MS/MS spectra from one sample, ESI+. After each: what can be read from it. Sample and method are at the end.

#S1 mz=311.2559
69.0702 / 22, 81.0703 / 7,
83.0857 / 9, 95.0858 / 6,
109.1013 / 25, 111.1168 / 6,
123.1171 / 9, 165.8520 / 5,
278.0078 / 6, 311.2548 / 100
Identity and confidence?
Tentative composition C17H36NaO3+. Another ion of the same compound would help confirm this. (p = 0.71). RT = 456 s.
Assigned peaks: 69.0702 C5H9+; 81.0703 C6H9+; 83.0857 C6H11+; 95.0858 C7H11+; 109.1013 C8H13+; 111.1168 C8H15+; 123.1171 C9H15+; 311.2548 C17H36NaO3+ (precursor)

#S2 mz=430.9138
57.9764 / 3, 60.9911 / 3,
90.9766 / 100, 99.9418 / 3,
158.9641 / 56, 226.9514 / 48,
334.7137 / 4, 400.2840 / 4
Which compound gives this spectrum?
Reads as salt cluster ion (C6H6O12Na7+). (p = 0.84). RT = 493 s

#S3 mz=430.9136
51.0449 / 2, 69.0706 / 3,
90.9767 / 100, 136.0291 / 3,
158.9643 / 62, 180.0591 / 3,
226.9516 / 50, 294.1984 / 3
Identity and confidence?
Reads as salt cluster ion (C6H6O12Na7+). (p = 0.84). RT = 516 s

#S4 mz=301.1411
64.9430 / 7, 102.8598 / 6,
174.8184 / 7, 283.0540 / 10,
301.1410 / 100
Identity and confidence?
The ion is C16H22NaO4+. This scan alone may not settle the call. RT = 403 s

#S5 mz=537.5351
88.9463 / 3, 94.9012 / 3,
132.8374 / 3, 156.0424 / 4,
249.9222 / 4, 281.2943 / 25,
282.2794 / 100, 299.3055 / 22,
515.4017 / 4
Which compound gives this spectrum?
Likely N-[2-(hexadecanoylamino)ethyl]hexadecanamide, CCCCCCCCCCCCCCCC(=O)NCCNC(=O)CCCCCCCCCCCCCCC or a close isomer (C34H68N2O2, [M+H]+). (p = 0.72). RT = 527 s.
Assigned peaks: 281.2943 C18H37N2+; 282.2794 C18H36NO+; 299.3055 C18H39N2O+
Candidates for C34H68N2O2 [M+H]+, with the chance of each: N-[2-(hexadecanoylamino)ethyl]hexadecanamide, CCCCCCCCCCCCCCCC(=O)NCCNC(=O)CCCCCCCCCCCCCCC 72%; 2-hexyl-N-[2-(2-hexyldecanoylamino)ethyl]decanamide, CCCCCCCCC(CCCCCC)C(=O)NCCNC(=O)C(CCCCCC)CCCCCCCC 4%; something else 24%

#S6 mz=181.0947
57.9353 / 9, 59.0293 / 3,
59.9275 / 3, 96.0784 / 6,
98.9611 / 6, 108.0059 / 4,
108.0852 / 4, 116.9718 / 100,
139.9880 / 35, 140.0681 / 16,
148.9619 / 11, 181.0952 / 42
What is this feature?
Tentative composition C7H14N2NaO2+. Much of the strong signal is not assigned to this ion. RT = 491 s

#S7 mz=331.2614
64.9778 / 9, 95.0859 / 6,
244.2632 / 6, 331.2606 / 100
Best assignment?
The ion is C20H36NaO2+. Another ion of the same compound would help confirm this. RT = 389 s

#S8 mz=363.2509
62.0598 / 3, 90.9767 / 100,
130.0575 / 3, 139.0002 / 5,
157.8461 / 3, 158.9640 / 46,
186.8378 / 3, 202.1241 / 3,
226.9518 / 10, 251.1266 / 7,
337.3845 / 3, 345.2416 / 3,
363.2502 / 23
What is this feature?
The ion is C20H36NaO4+. Much of the strong signal is not assigned to this ion. RT = 520 s

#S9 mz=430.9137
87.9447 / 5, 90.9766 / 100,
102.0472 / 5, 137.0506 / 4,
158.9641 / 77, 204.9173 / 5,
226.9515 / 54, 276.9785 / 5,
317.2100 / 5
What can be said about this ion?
Reads as salt cluster ion (C6H6O12Na7+). (p = 0.84). RT = 471 s

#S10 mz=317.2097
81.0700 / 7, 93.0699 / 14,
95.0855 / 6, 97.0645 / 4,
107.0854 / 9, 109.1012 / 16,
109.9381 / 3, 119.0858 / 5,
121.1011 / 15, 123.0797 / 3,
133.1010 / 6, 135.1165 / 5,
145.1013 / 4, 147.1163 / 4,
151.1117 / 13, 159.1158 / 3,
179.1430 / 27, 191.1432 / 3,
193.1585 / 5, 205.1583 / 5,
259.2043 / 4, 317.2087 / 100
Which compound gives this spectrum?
Ion C18H30NaO3+, likely [M+Na]+ of C18H30O3; structure open. (p = 0.70). RT = 390 s.
Assigned peaks: 81.0700 C6H9+; 93.0699 C7H9+; 95.0855 C7H11+; 97.0645 C6H9O+; 107.0854 C8H11+; 109.1012 C8H13+; 119.0858 C9H11+; 121.1011 C9H13+; 123.0797 C8H11O+; 133.1010 C10H13+; 135.1165 C10H15+; 145.1013 C11H13+; 147.1163 C11H15+; 151.1117 C10H15O+; 179.1430 C12H19O+; 191.1432 C13H19O+; 193.1585 C13H21O+; 205.1583 C14H21O+; 259.2043 C16H28NaO+ loss of C2H2O2; 317.2087 C18H30NaO3+ (precursor)

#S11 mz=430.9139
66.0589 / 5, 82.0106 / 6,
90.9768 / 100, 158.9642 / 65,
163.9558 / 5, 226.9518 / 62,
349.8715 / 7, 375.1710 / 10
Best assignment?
Reads as salt cluster ion (C6H6O12Na7+). (p = 0.84). RT = 449 s

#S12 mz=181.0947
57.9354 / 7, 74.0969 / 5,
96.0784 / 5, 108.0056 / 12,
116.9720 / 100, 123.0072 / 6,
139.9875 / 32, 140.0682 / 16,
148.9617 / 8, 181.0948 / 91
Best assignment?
Tentative composition C7H14N2NaO2+. Much of the strong signal is not assigned to this ion. RT = 513 s

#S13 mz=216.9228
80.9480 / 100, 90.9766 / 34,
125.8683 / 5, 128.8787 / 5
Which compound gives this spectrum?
Likely inorganic or metal-containing ion. (p = 0.65). RT = 502 s

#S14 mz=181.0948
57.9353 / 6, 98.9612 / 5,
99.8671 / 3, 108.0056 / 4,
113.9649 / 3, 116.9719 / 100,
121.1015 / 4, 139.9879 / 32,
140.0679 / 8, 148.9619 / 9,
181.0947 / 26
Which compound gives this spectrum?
Tentative composition C7H14N2NaO2+. Much of the strong signal is not assigned to this ion. RT = 469 s

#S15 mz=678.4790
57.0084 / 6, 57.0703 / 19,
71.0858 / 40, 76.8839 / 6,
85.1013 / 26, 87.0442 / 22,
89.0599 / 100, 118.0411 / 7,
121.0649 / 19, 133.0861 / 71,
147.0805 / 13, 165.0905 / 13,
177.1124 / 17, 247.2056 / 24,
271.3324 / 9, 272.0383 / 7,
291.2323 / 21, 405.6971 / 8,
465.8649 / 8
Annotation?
Tentatively CC(C)CCCCCCc1ccc(OCCOCCOCCOCCOCCOCCOCCOCCOCCOCCO)cc1 or a related isomer (C35H64O11, [M+NH4]+). Likely class: Phenol ethers. (p = 0.52). RT = 410 s.
Assigned peaks: 57.0703 C4H9+; 71.0858 C5H11+; 85.1013 C6H13+; 87.0442 C4H7O2+; 89.0599 C4H9O2+; 121.0649 C8H9O+; 133.0861 C6H13O3+; 147.0805 C10H11O+; 165.0905 C10H13O2+; 177.1124 C8H17O4+; 247.2056 C17H27O+; 291.2323 C19H31O2+
Candidates for C35H64O11 [M+NH4]+, with the chance of each: CCCCCCCCCc1ccc(OCCOCCOCCOCCOCCOCCOCCOCCOCCOCCO)cc1 29%; CCCCCCC(C)(C)c1ccc(OCCOCCOCCOCCOCCOCCOCCOCCOCCOCCO)cc1 14%; CC(C)C(C)CC(C)(C)c1ccc(OCCOCCOCCOCCOCCOCCOCCOCCOCCOCCO)cc1 6%; CC(C)CCCCCCc1ccc(OCCOCCOCCOCCOCCOCCOCCOCCOCCOCCO)cc1 3%; something else 48%

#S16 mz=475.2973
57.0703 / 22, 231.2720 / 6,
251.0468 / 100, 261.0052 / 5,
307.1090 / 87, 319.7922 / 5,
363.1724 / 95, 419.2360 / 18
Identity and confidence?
[M+H]+ of C28H43O4P; best candidate, uncertain: bis(2,4-ditert-butylphenyl) hydrogen phosphate, CC(C)(C)c1ccc(OP(=O)(O)Oc2ccc(C(C)(C)C)cc2C(C)(C)C)c(C(C)(C)C)c1. Likely class: Organic phosphoric acids and derivatives. (p = 0.58). RT = 451 s.
Assigned peaks: 57.0703 C4H9+; 251.0468 C12H12O4P+; 307.1090 C16H20O4P+; 363.1724 C20H28O4P+; 419.2360 C24H36O4P+ loss of C4H8
Candidates for C28H43O4P [M+H]+, with the chance of each: bis(2,4-ditert-butylphenyl) hydrogen phosphate, CC(C)(C)c1ccc(OP(=O)(O)Oc2ccc(C(C)(C)C)cc2C(C)(C)C)c(C(C)(C)C)c1 58%; something else 42%

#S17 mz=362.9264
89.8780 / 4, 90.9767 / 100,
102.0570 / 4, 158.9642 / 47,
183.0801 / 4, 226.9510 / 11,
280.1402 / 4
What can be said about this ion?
Reads as salt cluster ion (C5H5O10Na6+). (p = 0.94). RT = 480 s

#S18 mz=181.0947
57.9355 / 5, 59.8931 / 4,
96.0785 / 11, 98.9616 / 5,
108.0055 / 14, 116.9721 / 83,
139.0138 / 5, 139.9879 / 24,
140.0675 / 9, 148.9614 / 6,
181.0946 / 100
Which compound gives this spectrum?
Tentative composition C7H14N2NaO2+. RT = 535 s

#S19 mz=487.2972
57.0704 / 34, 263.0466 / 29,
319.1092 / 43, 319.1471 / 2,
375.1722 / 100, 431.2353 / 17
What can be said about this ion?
[M+H]+ of C29H43O4P; best candidate, uncertain: CC(C)(C)c1cc2c(c(C(C)(C)C)c1)OP(=O)(O)Oc1c(cc(C(C)(C)C)cc1C(C)(C)C)C2. Likely class: Organic phosphoric acids and derivatives. (p = 0.53). RT = 438 s.
Assigned peaks: 57.0704 C4H9+; 263.0466 C13H12O4P+; 319.1092 C17H20O4P+; 375.1722 C21H28O4P+; 431.2353 C25H36O4P+ loss of C4H8
Candidates for C29H43O4P [M+H]+, with the chance of each: CC(C)(C)c1cc2c(c(C(C)(C)C)c1)OP(=O)(O)Oc1c(cc(C(C)(C)C)cc1C(C)(C)C)C2 53%; CC(C)(C)c1ccc2c(C(C)(C)C)c1Cc1c(C(C)(C)C)ccc(c1C(C)(C)C)OP(=O)(O)O2 4%; COP1(=O)Oc2c(cc(C(C)(C)C)cc2C(C)(C)C)-c2cc(C(C)(C)C)cc(C(C)(C)C)c2O1 4%; CC(C)(C)c1cc2c(c(C(C)(C)C)c1)Cc1c(cc(C(C)(C)C)cc1C(C)(C)C)OP(=O)(O)O2 4%; something else 35%

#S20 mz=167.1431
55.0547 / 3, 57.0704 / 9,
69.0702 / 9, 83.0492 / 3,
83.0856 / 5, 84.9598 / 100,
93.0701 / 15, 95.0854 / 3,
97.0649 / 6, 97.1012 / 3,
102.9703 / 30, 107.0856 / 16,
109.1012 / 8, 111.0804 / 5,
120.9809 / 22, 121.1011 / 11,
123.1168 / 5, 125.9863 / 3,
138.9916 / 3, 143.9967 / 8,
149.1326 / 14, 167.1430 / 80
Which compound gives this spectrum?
The ion is C11H19O+. Much of the strong signal is not assigned to this ion. RT = 412 s

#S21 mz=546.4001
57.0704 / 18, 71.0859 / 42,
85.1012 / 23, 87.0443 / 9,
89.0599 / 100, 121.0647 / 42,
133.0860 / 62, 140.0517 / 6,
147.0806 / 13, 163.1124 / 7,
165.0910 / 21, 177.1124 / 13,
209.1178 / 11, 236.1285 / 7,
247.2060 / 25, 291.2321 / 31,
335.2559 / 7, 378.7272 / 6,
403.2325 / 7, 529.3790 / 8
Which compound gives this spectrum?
Tentatively CCCCCCCCCc1ccc(OCCOCCOCCOCCOCCOCCOCCO)cc1 or a related isomer (C29H52O8, [M+NH4]+). Likely class: Benzene and substituted derivatives. (p = 0.52). RT = 414 s.
Assigned peaks: 57.0704 C4H9+; 71.0859 C5H11+; 85.1012 C6H13+; 87.0443 C4H7O2+; 121.0647 C8H9O+; 147.0806 C10H11O+; 163.1124 C11H15O+; 165.0910 C10H13O2+; 209.1178 C12H17O3+; 236.1285 C13H18NO3+; 247.2060 C17H27O+; 291.2321 C19H31O2+; 403.2325 C20H35O8+
Candidates for C29H52O8 [M+NH4]+, with the chance of each: CCCCCCCCCc1ccc(OCCOCCOCCOCCOCCOCCOCCO)cc1 22%; CCCCCCC(C)(C)c1ccc(OCCOCCOCCOCCOCCOCCOCCO)cc1 18%; something else 60%

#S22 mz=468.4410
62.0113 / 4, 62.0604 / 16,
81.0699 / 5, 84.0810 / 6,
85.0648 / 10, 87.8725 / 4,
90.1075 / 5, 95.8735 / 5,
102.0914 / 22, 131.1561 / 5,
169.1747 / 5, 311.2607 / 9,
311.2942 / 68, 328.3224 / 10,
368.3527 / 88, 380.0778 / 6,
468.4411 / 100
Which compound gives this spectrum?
Likely CCCCCCCCCCCCCCCCCC(=O)OCCN1C(C)(C)CC(O)CC1(C)C or a close isomer (C29H57NO3, [M+H]+). Likely class: Fatty Acyls. (p = 0.70). RT = 486 s.
Assigned peaks: 62.0604 C2H8NO+; 81.0699 C6H9+; 84.0810 C5H10N+; 85.0648 C5H9O+; 102.0914 C5H12NO+; 311.2942 C20H39O2+; 368.3527 C23H46NO2+; 468.4411 C29H58NO3+ (precursor)
Candidates for C29H57NO3 [M+H]+, with the chance of each: CCCCCCCCCCCCCCCCCC(=O)OCCN1C(C)(C)CC(O)CC1(C)C 70%; something else 30%

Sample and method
Source given for the study: environmental samples
MS platform: Q Exactive
Method: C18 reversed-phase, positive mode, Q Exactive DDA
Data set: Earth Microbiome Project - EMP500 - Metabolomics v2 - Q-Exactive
